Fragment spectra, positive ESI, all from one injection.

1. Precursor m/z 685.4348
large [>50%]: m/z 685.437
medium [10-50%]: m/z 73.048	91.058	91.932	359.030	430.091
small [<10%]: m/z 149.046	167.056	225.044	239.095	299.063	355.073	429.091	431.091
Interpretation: Likely siloxane background ion. Estimated probability 0.95. Eluted at 13.1 min.

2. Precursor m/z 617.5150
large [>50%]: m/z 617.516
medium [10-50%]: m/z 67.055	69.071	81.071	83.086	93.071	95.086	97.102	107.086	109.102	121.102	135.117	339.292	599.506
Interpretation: Tentative composition C39H69O5+. Estimated probability 0.70. Eluted at 13.1 min.
Peak formulas, by exact mass: 617.516 C39H69O5+ precursor | 599.506 C39H67O4+ loss of H2O | 339.292 C21H39O3+ | 135.117 C10H15+ | 121.102 C9H13+ | 109.102 C8H13+ | 107.086 C8H11+ | 97.102 C7H13+ | 95.086 C7H11+ | 93.071 C7H9+ | 83.086 C6H11+ | 81.071 C6H9+ | 69.071 C5H9+ | 67.055 C5H7+

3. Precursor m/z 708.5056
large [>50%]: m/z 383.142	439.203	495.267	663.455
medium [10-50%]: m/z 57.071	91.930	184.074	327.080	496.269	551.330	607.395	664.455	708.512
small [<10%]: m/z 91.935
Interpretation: Precursor loses C2H7N to 663.455. Fragments with one fitting formula: 57.071 C4H9+. Eluted at 13.1 min.

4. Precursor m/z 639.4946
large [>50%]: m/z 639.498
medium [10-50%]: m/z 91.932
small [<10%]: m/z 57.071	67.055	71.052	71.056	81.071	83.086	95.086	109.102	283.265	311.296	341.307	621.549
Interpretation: Tentative composition C39H68NaO5+. This ion alone may not settle the call. Estimated probability 0.59. Eluted at 13.1 min.
Peak formulas, by exact mass: 639.498 C39H68NaO5+ precursor | 341.307 C21H41O3+ | 311.296 C20H39O2+ | 283.265 C18H35O2+ | 109.102 C8H13+ | 95.086 C7H11+ | 83.086 C6H11+ | 81.071 C6H9+ | 67.055 C5H7+ | 57.071 C4H9+

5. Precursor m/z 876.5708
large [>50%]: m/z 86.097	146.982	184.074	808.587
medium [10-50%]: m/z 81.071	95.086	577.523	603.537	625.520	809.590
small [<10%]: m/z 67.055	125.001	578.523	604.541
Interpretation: Fragments with one fitting formula: 95.086 C7H11+, 86.097 C5H12N+, 81.071 C6H9+, 67.055 C5H7+. Eluted at 13.1 min.

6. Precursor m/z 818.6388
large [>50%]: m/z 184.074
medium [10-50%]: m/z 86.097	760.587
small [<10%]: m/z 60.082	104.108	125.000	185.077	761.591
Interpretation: Tentative composition C47H90NNaO6P+. This ion alone may not settle the call. Estimated probability 0.81. Eluted at 13.2 min.
Peak formulas, by exact mass: 86.097 C5H12N+

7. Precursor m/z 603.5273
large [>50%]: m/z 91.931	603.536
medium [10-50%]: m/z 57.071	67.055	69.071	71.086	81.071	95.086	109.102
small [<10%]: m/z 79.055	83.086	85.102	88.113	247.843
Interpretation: Fragments with one fitting formula: 109.102 C8H13+, 95.086 C7H11+, 88.113 C5H14N+, 85.102 C6H13+, 83.086 C6H11+, 81.071 C6H9+, 79.055 C6H7+, 71.086 C5H11+, 69.071 C5H9+, 67.055 C5H7+, 57.071 C4H9+. Eluted at 13.2 min.

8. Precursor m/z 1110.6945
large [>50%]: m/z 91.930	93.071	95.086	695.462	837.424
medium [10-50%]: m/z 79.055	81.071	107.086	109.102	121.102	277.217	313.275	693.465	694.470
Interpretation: Fragments with one fitting formula: 121.102 C9H13+, 109.102 C8H13+, 107.086 C8H11+, 95.086 C7H11+, 93.071 C7H9+, 81.071 C6H9+, 79.055 C6H7+. Eluted at 13.2 min.

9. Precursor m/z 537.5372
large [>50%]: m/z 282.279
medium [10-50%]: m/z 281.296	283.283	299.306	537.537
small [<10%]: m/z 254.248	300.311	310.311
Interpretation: Tentatively N-[2-(hexadecanoylamino)ethyl]hexadecanamide, CCCCCCCCCCCCCCCC(=O)NCCNC(=O)CCCCCCCCCCCCCCC or a related isomer (C34H68N2O2, [M+H]+). Likely class: Fatty Acyls. Estimated probability 0.68. Eluted at 13.2 min.
Candidates for C34H68N2O2 [M+H]+, with the chance of each: N-[2-(hexadecanoylamino)ethyl]hexadecanamide, CCCCCCCCCCCCCCCC(=O)NCCNC(=O)CCCCCCCCCCCCCCC 0.68 | not listed 0.32
Peak formulas, by exact mass: 537.537 C34H69N2O2+ precursor | 299.306 C18H39N2O+ | 282.279 C18H36NO+ | 281.296 C18H37N2+

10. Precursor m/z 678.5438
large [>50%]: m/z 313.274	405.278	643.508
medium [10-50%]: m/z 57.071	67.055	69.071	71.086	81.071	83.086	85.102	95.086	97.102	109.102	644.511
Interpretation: Precursor loses H2O + NH3 to 643.508. Fragments with one fitting formula: 109.102 C8H13+, 97.102 C7H13+, 95.086 C7H11+, 85.102 C6H13+, 83.086 C6H11+, 81.071 C6H9+, 71.086 C5H11+, 69.071 C5H9+, 67.055 C5H7+, 57.071 C4H9+. Ranked ion formulas (unconfirmed): C37H77NO7P+ 0.42. Eluted at 13.2 min.

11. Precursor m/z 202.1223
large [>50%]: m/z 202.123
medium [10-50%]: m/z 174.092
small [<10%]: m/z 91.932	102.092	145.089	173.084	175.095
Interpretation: Tentatively 6-ethoxy-2,4-dimethylquinoline, CCOc1ccc2nc(C)cc(C)c2c1 (C13H15NO, [M+H]+). Estimated probability 0.66. Eluted at 13.2 min.
Candidates for C13H15NO [M+H]+, with the chance of each: 6-ethoxy-2,4-dimethylquinoline, CCOc1ccc2nc(C)cc(C)c2c1 0.66 | not listed 0.34
Peak formulas, by exact mass: 202.123 C13H16NO+ precursor | 174.092 C11H12NO+ loss of C2H4

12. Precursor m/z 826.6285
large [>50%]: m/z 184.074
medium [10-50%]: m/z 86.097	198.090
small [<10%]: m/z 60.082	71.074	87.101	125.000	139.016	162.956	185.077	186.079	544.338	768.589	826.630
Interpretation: Tentative composition C47H89NO8P+. Likely class: Glycerophospholipids. Estimated probability 0.87. Eluted at 13.2 min.
Peak formulas, by exact mass: 826.630 C47H89NO8P+ precursor | 198.090 C6H17NO4P+ | 184.074 C5H15NO4P+ | 125.000 C2H6O4P+ | 86.097 C5H12N+ | 60.082 C3H10N+

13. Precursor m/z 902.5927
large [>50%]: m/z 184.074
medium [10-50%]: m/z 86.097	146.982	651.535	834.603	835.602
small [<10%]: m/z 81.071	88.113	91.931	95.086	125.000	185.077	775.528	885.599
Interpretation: Tentative composition C49H86NNaO10P+. This ion alone may not settle the call. Estimated probability 0.85. Eluted at 13.3 min.
Peak formulas, by exact mass: 146.982 C2H5NaO4P+ | 86.097 C5H12N+

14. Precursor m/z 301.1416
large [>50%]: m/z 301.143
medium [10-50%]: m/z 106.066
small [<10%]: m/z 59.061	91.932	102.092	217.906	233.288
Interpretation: Fragments with one fitting formula: 106.066 C7H8N+, 59.061 C2H7N2+. Eluted at 13.3 min.

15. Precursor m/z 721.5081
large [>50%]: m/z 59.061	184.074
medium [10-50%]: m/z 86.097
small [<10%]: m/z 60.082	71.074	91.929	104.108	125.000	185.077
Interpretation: Fragments with one fitting formula: 86.097 C5H12N+, 59.061 C2H7N2+. Eluted at 13.3 min.

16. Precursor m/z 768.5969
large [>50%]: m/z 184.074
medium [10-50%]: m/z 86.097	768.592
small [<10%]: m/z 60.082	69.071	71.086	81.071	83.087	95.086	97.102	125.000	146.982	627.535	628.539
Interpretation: Tentative composition C44H83NO7P+. Likely class: Glycerophospholipids. Estimated probability 0.85. Eluted at 13.3 min.
Peak formulas, by exact mass: 768.592 C44H83NO7P+ precursor | 184.074 C5H15NO4P+ | 125.000 C2H6O4P+ | 86.097 C5H12N+ | 60.082 C3H10N+

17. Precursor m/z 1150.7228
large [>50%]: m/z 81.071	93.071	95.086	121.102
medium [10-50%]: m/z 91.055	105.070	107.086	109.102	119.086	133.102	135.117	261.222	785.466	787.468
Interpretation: Fragments with one fitting formula: 135.117 C10H15+, 133.102 C10H13+, 121.102 C9H13+, 119.086 C9H11+, 109.102 C8H13+, 107.086 C8H11+, 105.070 C8H9+, 95.086 C7H11+, 93.071 C7H9+, 91.055 C7H7+, 81.071 C6H9+. Eluted at 13.3 min.

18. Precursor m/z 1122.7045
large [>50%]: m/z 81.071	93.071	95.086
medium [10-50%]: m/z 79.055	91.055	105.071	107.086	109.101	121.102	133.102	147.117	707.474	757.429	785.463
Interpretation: Fragments with one fitting formula: 121.102 C9H13+, 107.086 C8H11+, 105.071 C8H9+, 95.086 C7H11+, 93.071 C7H9+, 91.055 C7H7+, 81.071 C6H9+, 79.055 C6H7+. Eluted at 13.4 min.

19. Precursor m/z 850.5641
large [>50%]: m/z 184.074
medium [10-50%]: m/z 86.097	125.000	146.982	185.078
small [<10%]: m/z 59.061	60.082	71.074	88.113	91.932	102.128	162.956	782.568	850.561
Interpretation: Fragments with one fitting formula: 86.097 C5H12N+, 59.061 C2H7N2+. Eluted at 13.4 min.

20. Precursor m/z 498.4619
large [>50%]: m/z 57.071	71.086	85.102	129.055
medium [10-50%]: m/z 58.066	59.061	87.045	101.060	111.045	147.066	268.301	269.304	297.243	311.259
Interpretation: Tentative composition C31H61O4+. Likely class: Fatty Acyls. The selected precursor is its M+1 isotope peak. Estimated probability 0.86. Eluted at 13.4 min.

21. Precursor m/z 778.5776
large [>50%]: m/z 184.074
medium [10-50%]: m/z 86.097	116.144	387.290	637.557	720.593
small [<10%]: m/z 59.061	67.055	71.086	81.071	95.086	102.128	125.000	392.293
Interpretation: Tentative composition C45H81NO7P+. A better scan would help confirm this. Estimated probability 0.63. Eluted at 13.4 min.
Peak formulas, by exact mass: 392.293 C20H43NO4P+ | 387.290 C25H39O3+ | 184.074 C5H15NO4P+ | 125.000 C2H6O4P+ | 116.144 C7H18N+ | 102.128 C6H16N+ | 95.086 C7H11+ | 86.097 C5H12N+ | 81.071 C6H9+ | 71.086 C5H11+ | 67.055 C5H7+

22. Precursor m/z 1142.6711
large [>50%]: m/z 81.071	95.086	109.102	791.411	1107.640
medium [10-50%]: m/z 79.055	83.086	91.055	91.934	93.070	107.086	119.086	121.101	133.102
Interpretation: Precursor loses H2O + NH3 to 1107.640. Fragments with one fitting formula: 133.102 C10H13+, 109.102 C8H13+, 107.086 C8H11+, 95.086 C7H11+, 93.070 C7H9+, 91.055 C7H7+, 83.086 C6H11+, 81.071 C6H9+, 79.055 C6H7+. Eluted at 13.4 min.

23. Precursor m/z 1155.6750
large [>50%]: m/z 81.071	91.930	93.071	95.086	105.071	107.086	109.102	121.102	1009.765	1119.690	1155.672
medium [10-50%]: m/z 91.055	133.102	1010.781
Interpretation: Fragments with one fitting formula: 133.102 C10H13+, 109.102 C8H13+, 107.086 C8H11+, 105.071 C8H9+, 95.086 C7H11+, 93.071 C7H9+, 91.055 C7H7+, 81.071 C6H9+. Eluted at 13.4 min.

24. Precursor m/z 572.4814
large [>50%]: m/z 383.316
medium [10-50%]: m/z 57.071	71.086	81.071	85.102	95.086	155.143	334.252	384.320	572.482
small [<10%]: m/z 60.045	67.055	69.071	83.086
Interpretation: Tentative composition C35H67KNO2+. This ion alone may not settle the call. Estimated probability 0.59. Eluted at 13.4 min.
Peak formulas, by exact mass: 572.482 C35H67KNO2+ precursor | 334.252 C19H37KNO+ | 155.143 C10H19O+ | 95.086 C7H11+ | 85.102 C6H13+ | 81.071 C6H9+ | 71.086 C5H11+ | 69.071 C5H9+ | 67.055 C5H7+ | 60.045 C2H6NO+ | 57.071 C4H9+

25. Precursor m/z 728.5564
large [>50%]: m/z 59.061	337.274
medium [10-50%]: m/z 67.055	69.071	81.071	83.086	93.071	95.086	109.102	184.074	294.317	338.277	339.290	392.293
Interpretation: Composition C41H79NO7P+; not identified further. Likely class: Glycerophospholipids. Estimated probability 0.95. Eluted at 13.4 min.
Peak formulas, by exact mass: 392.293 C20H43NO4P+ | 339.290 C21H39O3+ | 337.274 C21H37O3+ | 294.317 C20H40N+ | 184.074 C5H15NO4P+ | 109.102 C8H13+ | 95.086 C7H11+ | 93.071 C7H9+ | 83.086 C6H11+ | 81.071 C6H9+ | 69.071 C5H9+ | 67.055 C5H7+

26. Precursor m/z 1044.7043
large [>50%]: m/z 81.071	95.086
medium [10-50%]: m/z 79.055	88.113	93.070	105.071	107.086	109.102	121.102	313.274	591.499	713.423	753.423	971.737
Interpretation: Fragments with one fitting formula: 121.102 C9H13+, 109.102 C8H13+, 107.086 C8H11+, 105.071 C8H9+, 95.086 C7H11+, 93.070 C7H9+, 88.113 C5H14N+, 81.071 C6H9+, 79.055 C6H7+. Eluted at 13.5 min.

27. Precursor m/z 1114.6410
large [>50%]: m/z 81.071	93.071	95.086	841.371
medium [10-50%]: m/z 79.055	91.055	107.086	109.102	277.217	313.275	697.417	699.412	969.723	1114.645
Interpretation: Fragments with one fitting formula: 109.102 C8H13+, 107.086 C8H11+, 95.086 C7H11+, 93.071 C7H9+, 91.055 C7H7+, 81.071 C6H9+, 79.055 C6H7+. Eluted at 13.5 min.

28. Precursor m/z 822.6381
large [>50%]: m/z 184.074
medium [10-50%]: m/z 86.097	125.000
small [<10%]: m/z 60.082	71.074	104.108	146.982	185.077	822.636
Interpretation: Probably PC O-40:5, C48H88NO7P, as [M+H]+. Estimated probability 0.89. Eluted at 13.5 min.
Peak formulas, by exact mass: 822.636 C48H89NO7P+ precursor | 184.074 C5H15NO4P+ | 125.000 C2H6O4P+ | 86.097 C5H12N+

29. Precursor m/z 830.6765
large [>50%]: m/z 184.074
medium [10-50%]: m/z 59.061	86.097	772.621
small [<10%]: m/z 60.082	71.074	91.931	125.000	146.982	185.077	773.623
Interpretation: Fragments with one fitting formula: 86.097 C5H12N+, 59.061 C2H7N2+. Eluted at 13.5 min.

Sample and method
Source: Homo sapiens
Mass spectrometer: Q-Exactive
Preparation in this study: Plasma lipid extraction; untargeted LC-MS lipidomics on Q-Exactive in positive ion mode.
Clinical group: early-stage lung cancer
Material: plasma
Method: positive mode LC-MS, Q-Exactive
Title: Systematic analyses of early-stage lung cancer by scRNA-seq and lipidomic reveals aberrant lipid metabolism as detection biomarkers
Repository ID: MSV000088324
